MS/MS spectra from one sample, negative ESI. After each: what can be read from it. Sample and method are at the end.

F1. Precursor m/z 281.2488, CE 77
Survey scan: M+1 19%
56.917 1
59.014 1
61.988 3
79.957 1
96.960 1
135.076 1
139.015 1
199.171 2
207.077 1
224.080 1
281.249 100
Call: Composition C18H33O2-; not identified further. Eluted at 0.8 min.

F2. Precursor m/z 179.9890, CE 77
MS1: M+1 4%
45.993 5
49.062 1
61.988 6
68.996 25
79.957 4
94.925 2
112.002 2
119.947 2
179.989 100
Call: Ion formula probably C3F6NO-. This scan alone may not settle the call. Eluted at 0.8 min.
Peak formulas, by exact mass: 179.989: precursor | 68.996: CF3-

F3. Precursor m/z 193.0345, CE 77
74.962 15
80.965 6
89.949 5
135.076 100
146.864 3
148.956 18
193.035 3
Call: Reads as inorganic or metal-containing ion. This scan alone may not settle the call. The spectrum may be mixed. Eluted at 0.8 min.

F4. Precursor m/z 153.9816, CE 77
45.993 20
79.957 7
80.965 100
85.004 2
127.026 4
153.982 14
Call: Likely 2-nitroethanesulfonic acid, O=[N+]([O-])CCS(=O)(=O)O (C2H5NO5S, [M-H]-). Eluted at 0.8 min.
Peak formulas, by exact mass: 153.982: precursor | 80.965: HO3S- loss of C2H3NO2
Candidates for C2H5NO5S [M-H]-, with the chance of each: 2-nitroethanesulfonic acid, O=[N+]([O-])CCS(=O)(=O)O (80%) | other (20%)

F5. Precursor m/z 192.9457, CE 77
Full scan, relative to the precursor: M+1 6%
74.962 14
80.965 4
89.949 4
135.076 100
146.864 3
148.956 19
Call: Reads as inorganic or metal-containing ion. Eluted at 0.8 min.

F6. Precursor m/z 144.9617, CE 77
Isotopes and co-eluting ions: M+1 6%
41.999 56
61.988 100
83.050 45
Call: Composition C6H3Cl2-; not identified further. May be an in-source fragment. Eluted at 0.8 min.

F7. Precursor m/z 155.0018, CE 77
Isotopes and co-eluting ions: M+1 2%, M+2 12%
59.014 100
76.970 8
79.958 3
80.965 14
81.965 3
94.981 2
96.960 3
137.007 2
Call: Ion formula probably C3H7O5S-. The call may need more than this one scan. Eluted at 0.8 min.
Peak formulas, by exact mass: 80.965: HO3S- loss of C3H6O2 | 76.970: CHO2S- loss of C2H6O3 | 59.014: C2H3O2- loss of CH4O3S

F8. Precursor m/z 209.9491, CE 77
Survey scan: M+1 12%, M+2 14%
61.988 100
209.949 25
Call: Reads as inorganic or metal-containing ion. This scan alone may not settle the call. Eluted at 0.8 min.

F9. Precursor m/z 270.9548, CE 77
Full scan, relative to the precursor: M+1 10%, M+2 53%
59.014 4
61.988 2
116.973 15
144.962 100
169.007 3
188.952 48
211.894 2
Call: Likely formula C8H6Cl2O2 ([M-H+HCOONa]-, ion C9H6Cl2NaO4-). This ion alone may not settle the call. Eluted at 0.8 min.
Peak formulas, by exact mass: 188.952: C7H3Cl2O2- loss of C2H3NaO2 | 144.962: C6H3Cl2- | 116.973: C2H3ClNaO2-

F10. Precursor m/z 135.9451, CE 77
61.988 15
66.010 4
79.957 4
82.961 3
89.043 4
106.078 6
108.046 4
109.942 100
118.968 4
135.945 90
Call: Reads as inorganic or metal-containing ion. The spectrum may be mixed. Eluted at 0.8 min.

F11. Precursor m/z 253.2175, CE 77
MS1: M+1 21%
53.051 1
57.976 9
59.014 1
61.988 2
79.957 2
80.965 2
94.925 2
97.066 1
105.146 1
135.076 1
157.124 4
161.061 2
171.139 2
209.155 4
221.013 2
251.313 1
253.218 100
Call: Composition C16H29O2-; not identified further. Eluted at 0.8 min.

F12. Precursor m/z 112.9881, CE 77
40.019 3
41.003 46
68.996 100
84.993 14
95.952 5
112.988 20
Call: By mass alone: 41.003 C2HO-. The spectrum may be mixed. Eluted at 0.9 min.

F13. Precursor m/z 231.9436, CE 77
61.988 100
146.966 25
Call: Reads as inorganic or metal-containing ion. Eluted at 0.9 min.

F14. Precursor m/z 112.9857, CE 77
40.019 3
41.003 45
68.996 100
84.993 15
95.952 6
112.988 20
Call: Losses from the precursor: CO2 to 68.996. By mass alone: 41.003 C2HO-. The spectrum may be mixed. Eluted at 0.9 min.

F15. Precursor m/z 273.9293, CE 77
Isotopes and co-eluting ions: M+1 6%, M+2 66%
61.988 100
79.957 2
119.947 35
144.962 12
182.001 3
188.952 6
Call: Reads as inorganic or metal-containing ion. Eluted at 0.9 min.

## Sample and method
Source: Mus musculus
Instrument: Thermo orbitrap exploris 240
Treatment: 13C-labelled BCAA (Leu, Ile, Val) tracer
Genotype: MBC knockout
Material: differentiated brown adipocytes
Time: 2 h
Sample metadata: Cell
Dataset: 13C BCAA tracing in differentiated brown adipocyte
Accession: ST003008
